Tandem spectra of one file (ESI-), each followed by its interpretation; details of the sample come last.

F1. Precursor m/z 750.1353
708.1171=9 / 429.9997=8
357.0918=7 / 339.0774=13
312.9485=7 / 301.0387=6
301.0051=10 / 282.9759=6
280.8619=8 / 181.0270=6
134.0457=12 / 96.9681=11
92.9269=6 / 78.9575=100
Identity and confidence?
Tentatively 3'-dephospho-acetyl-coenzyme A, CC(=O)SCCNC(=O)CCNC(=O)C(O)C(C)(C)COP(=O)(O)OP(=O)(O)OCC1OC(n2cnc3c(N)ncnc32)C(O)C1O or a related isomer (C23H37N7O14P2S, [M+Na-2H]-). This ion alone may not settle the call.
Peaks:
78.9575 O3P-
96.9681 H2O4P-
708.1171 C21H33N7NaO13P2S- (C2H2O lost)

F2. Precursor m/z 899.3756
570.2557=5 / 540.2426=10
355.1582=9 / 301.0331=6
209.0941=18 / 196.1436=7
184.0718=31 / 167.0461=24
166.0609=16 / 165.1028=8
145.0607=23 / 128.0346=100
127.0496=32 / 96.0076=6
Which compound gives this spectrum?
No confident formula. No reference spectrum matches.

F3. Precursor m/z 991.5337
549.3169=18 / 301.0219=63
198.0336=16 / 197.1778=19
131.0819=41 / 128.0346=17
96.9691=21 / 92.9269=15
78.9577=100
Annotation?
No confident formula. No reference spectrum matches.

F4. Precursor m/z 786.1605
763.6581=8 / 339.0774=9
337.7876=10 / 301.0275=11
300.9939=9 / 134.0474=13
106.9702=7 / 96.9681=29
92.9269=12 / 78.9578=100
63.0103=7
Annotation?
Ion C25H38N7O16P2S-, likely [M-H]- of C25H39N7O16P2S; structure open. Class: Fatty Acyls.
Peaks:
78.9578 O3P-
96.9681 H2O4P-
Candidates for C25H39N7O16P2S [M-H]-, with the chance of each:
CC(C(=O)O)C(=O)SCCNC(=O)CCNC(=O)C(O)C(C)(C)COP(=O)(O)OP(=O)(O)OCC1OC(n2cnc3c(N)ncnc32)C(O)C1O (0.46)
CC(C)(COP(=O)(O)OP(=O)(O)OCC1OC(n2cnc3c(N)ncnc32)C(O)C1O)C(O)C(=O)NCCC(=O)NCCSC(=O)CCC(=O)O (0.07)
none of these (0.47)

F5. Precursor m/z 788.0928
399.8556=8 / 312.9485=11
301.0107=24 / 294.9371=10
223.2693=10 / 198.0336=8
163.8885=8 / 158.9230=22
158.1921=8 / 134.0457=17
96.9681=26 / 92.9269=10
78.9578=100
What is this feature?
Tentatively Coenzyme a, CC(C)(COP(=O)(O)OP(=O)(O)OCC1OC(n2cnc3c(N)ncnc32)C(O)C1OP(=O)(O)O)C(O)C(=O)NCCC(=O)NCCS or a related isomer (C21H36N7O16P3S, [M+Na-2H]-). This ion alone may not settle the call.
Peaks:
78.9578 O3P-
96.9681 H2O4P-

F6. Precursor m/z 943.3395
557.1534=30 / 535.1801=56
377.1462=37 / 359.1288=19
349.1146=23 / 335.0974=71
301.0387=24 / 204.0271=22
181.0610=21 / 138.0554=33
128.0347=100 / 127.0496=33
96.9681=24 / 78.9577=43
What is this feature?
No confident formula. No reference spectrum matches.

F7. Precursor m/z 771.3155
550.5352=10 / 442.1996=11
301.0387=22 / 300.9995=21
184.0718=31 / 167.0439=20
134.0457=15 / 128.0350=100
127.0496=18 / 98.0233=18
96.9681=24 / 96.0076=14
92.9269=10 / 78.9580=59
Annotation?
No confident formula. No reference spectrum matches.

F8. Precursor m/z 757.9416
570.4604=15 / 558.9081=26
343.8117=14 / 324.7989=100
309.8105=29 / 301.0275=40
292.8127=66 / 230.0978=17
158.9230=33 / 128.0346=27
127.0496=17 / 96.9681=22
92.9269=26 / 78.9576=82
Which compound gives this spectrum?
No confident formula. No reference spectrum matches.

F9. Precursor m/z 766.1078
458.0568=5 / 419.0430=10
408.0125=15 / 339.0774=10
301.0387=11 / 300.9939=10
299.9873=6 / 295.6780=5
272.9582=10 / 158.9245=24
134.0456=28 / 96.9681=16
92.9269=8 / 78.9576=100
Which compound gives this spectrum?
Likely Coenzyme a, CC(C)(COP(=O)(O)OP(=O)(O)OCC1OC(n2cnc3c(N)ncnc32)C(O)C1OP(=O)(O)O)C(O)C(=O)NCCC(=O)NCCS or a close isomer (C21H36N7O16P3S, [M-H]-). Class: Purine nucleotides.
Peaks:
78.9576 O3P-
96.9681 H2O4P-
Candidates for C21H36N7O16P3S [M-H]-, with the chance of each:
Coenzyme a, CC(C)(COP(=O)(O)OP(=O)(O)OCC1OC(n2cnc3c(N)ncnc32)C(O)C1OP(=O)(O)O)C(O)C(=O)NCCC(=O)NCCS (0.29)
CC(C)(COP(=O)(O)OP(=O)(O)OCC1OC(n2cnc3c(N)ncnc32)C(OP(=O)(O)O)C1O)C(O)C(=O)NCCC(=O)NCCS (0.09)
none of these (0.62)

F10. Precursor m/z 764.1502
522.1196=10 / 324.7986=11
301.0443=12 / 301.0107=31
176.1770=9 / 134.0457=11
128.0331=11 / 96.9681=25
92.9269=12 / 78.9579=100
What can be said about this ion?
Ion C24H37N7NaO14P2S-, likely [M+Na-2H]- of C24H39N7O14P2S; structure open. This ion alone may not settle the call.
Peaks:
78.9579 O3P-
96.9681 H2O4P-

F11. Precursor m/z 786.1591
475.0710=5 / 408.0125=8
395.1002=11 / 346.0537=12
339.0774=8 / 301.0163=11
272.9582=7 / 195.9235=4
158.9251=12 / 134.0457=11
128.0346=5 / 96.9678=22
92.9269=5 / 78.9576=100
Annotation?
Ion C25H38N7O16P2S-, likely [M-H]- of C25H39N7O16P2S; structure open. Class: Fatty Acyls.
Peaks:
78.9576 O3P-
128.0346 C5H6NO3-
Candidates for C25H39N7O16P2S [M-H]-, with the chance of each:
CC(C(=O)O)C(=O)SCCNC(=O)CCNC(=O)C(O)C(C)(C)COP(=O)(O)OP(=O)(O)OCC1OC(n2cnc3c(N)ncnc32)C(O)C1O (0.46)
CC(C)(COP(=O)(O)OP(=O)(O)OCC1OC(n2cnc3c(N)ncnc32)C(O)C1O)C(O)C(=O)NCCC(=O)NCCSC(=O)CCC(=O)O (0.07)
none of these (0.47)

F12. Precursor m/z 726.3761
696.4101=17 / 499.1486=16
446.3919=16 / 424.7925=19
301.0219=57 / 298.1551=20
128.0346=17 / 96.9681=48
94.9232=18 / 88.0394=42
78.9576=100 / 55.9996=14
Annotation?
No confident formula. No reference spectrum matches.

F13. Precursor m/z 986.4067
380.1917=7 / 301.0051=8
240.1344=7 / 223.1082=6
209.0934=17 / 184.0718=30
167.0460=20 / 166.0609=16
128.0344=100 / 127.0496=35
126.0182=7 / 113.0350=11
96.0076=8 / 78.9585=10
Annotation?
Ion C39H60N11O19-, likely [M-H]- of C39H61N11O19; structure open.
Peaks:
96.0076 C4H2NO2-
113.0350 C4H5N2O2-
126.0182 C5H4NO3-
127.0496 C5H7N2O2-
128.0344 C5H6NO3-
166.0609 C7H8N3O2-
167.0460 C7H7N2O3-
184.0718 C7H10N3O3-
209.0934 C13H11N3-•
223.1082 C11H15N2O3-
240.1344 C11H18N3O3-
301.0051 C8H5N4O9-

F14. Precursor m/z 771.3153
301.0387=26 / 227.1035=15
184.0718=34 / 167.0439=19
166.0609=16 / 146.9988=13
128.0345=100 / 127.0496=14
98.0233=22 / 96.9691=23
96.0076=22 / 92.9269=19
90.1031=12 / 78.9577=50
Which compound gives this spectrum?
No confident formula. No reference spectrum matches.

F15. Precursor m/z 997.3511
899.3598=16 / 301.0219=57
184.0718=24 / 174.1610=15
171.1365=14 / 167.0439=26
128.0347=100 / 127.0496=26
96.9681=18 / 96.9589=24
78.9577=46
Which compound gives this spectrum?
No confident formula. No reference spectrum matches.

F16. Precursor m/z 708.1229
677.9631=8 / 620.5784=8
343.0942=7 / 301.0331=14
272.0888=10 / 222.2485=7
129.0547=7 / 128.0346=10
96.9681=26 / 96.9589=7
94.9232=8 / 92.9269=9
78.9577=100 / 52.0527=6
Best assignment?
No confident formula. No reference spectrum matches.

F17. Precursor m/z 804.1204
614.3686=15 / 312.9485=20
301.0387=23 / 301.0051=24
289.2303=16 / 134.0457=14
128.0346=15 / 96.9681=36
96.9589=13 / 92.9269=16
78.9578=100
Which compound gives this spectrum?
Ion C24H37N7O16P3S-, likely [M-H]- of C24H38N7O16P3S; structure open.
Peaks:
78.9578 O3P-
96.9589 HO4S-
96.9681 H2O4P-
128.0346 C5H6NO3-
Candidates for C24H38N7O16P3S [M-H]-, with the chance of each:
C#CCSCCNC(=O)CCNC(=O)C(O)C(C)(C)COP(=O)(O)OP(=O)(O)OCC1OC(n2cnc3c(N)ncnc32)C(O)C1OP(=O)(O)O (0.38)
C=C=CSCCNC(=O)CCNC(=O)C(O)C(C)(C)COP(=O)(O)OP(=O)(O)OCC1OC(n2cnc3c(N)ncnc32)C(O)C1OP(=O)(O)O (0.11)
CC#CSCCNC(=O)CCNC(=O)C(O)C(C)(C)COP(=O)(O)OP(=O)(O)OCC1OC(n2cnc3c(N)ncnc32)C(O)C1OP(=O)(O)O (0.06)
none of these (0.45)

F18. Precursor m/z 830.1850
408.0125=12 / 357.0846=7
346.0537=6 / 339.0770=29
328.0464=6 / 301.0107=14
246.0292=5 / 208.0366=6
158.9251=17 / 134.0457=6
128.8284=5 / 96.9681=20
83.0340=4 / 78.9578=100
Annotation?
Ion formula probably C27H42N7O17P2S-.
Peaks:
78.9578 O3P-
96.9681 H2O4P-
Candidates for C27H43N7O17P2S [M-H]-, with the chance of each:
CC(O)(CC(=O)O)CC(=O)SCCNC(=O)CCNC(=O)C(O)C(C)(C)COP(=O)(O)OP(=O)(O)OCC1OC(n2cnc3c(N)ncnc32)C(O)C1O (0.37)
none of these (0.63)

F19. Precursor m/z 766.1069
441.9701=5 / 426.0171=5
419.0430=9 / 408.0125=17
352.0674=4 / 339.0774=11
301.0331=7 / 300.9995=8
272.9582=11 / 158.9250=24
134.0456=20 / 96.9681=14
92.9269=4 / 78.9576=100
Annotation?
Likely Coenzyme a, CC(C)(COP(=O)(O)OP(=O)(O)OCC1OC(n2cnc3c(N)ncnc32)C(O)C1OP(=O)(O)O)C(O)C(=O)NCCC(=O)NCCS or a close isomer (C21H36N7O16P3S, [M-H]-). Class: Purine nucleotides.
Peaks:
78.9576 O3P-
96.9681 H2O4P-
Candidates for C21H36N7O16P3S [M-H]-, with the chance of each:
Coenzyme a, CC(C)(COP(=O)(O)OP(=O)(O)OCC1OC(n2cnc3c(N)ncnc32)C(O)C1OP(=O)(O)O)C(O)C(=O)NCCC(=O)NCCS (0.29)
CC(C)(COP(=O)(O)OP(=O)(O)OCC1OC(n2cnc3c(N)ncnc32)C(OP(=O)(O)O)C1O)C(O)C(=O)NCCC(=O)NCCS (0.09)
none of these (0.62)

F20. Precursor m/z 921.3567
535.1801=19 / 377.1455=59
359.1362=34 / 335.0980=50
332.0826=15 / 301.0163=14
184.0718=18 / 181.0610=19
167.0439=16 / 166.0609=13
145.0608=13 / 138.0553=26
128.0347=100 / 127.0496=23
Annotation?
No confident formula. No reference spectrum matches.

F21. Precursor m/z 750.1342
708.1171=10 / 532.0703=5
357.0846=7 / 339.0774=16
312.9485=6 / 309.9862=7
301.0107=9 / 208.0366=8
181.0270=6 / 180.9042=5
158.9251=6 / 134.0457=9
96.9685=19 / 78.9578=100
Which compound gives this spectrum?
Tentatively 3'-dephospho-acetyl-coenzyme A, CC(=O)SCCNC(=O)CCNC(=O)C(O)C(C)(C)COP(=O)(O)OP(=O)(O)OCC1OC(n2cnc3c(N)ncnc32)C(O)C1O or a related isomer (C23H37N7O14P2S, [M+Na-2H]-). Class: Fatty Acyls. This ion alone may not settle the call.
Peaks:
78.9578 O3P-
96.9685 H2O4P-
708.1171 C21H33N7NaO13P2S- (C2H2O lost)

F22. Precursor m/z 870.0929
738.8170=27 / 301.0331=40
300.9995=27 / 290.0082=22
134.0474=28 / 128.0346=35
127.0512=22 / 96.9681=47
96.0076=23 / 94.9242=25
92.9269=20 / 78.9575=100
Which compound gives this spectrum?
No confident formula. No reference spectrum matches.

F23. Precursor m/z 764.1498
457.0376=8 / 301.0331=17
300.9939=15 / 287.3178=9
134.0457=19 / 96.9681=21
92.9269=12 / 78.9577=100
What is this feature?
Ion C24H37N7NaO14P2S-, likely [M+Na-2H]- of C24H39N7O14P2S; structure open. This ion alone may not settle the call.
Peaks:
78.9577 O3P-
96.9681 H2O4P-

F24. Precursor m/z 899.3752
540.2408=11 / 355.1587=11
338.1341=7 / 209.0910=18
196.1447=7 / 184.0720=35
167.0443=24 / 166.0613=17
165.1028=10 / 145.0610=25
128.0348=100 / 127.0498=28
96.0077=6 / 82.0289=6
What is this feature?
No confident formula. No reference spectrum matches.

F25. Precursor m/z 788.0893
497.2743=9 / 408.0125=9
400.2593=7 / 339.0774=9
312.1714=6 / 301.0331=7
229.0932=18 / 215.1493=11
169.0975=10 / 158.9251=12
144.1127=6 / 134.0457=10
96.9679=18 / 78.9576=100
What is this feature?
Likely Coenzyme a, CC(C)(COP(=O)(O)OP(=O)(O)OCC1OC(n2cnc3c(N)ncnc32)C(O)C1OP(=O)(O)O)C(O)C(=O)NCCC(=O)NCCS or a close isomer (C21H36N7O16P3S, [M+Na-2H]-). Class: Purine nucleotides. This ion alone may not settle the call.
Peaks:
78.9576 O3P-
144.1127 C6H14N3O-
169.0975 C8H13N2O2-
215.1493 C9H19N4O2-

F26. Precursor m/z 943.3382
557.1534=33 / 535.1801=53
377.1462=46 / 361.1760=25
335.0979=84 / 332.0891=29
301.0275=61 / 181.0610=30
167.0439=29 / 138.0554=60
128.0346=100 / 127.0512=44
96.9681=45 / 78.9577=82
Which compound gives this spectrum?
No confident formula. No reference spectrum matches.

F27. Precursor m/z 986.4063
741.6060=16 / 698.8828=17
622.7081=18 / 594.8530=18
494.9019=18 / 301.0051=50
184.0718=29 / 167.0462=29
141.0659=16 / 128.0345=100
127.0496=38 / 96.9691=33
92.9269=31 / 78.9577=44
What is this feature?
Ion formula probably C39H60N11O19-. A better scan would help confirm this.

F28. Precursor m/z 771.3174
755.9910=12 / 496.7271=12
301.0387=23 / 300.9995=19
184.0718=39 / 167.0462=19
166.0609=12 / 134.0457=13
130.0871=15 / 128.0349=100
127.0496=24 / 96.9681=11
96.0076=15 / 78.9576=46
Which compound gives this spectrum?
No confident formula. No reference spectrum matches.

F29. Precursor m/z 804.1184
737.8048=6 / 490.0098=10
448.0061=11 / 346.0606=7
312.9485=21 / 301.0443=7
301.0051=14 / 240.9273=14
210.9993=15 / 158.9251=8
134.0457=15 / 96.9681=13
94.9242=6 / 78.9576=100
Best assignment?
Ion formula probably C24H37N7O16P3S-. A better scan would help confirm this.
Peaks:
78.9576 O3P-
96.9681 H2O4P-
210.9993 C5H8O7P-
Candidates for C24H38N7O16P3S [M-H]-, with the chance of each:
C#CCSCCNC(=O)CCNC(=O)C(O)C(C)(C)COP(=O)(O)OP(=O)(O)OCC1OC(n2cnc3c(N)ncnc32)C(O)C1OP(=O)(O)O (0.24)
C=C=CSCCNC(=O)CCNC(=O)C(O)C(C)(C)COP(=O)(O)OP(=O)(O)OCC1OC(n2cnc3c(N)ncnc32)C(O)C1OP(=O)(O)O (0.07)
CC#CSCCNC(=O)CCNC(=O)C(O)C(C)(C)COP(=O)(O)OP(=O)(O)OCC1OC(n2cnc3c(N)ncnc32)C(O)C1OP(=O)(O)O (0.04)
none of these (0.65)

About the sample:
Study organism: Rattus norvegicus
MS platform: Thermo Q Exactive HF-X Orbitrap
Sample metadata: method: negative ion mode, reversed phase HSS T3; material: Rat H9C2 cell line; chromatography: Reversed phase; ACQUITY UPLC HSS T3 (100 x 2.1mm,1.8um)
Study: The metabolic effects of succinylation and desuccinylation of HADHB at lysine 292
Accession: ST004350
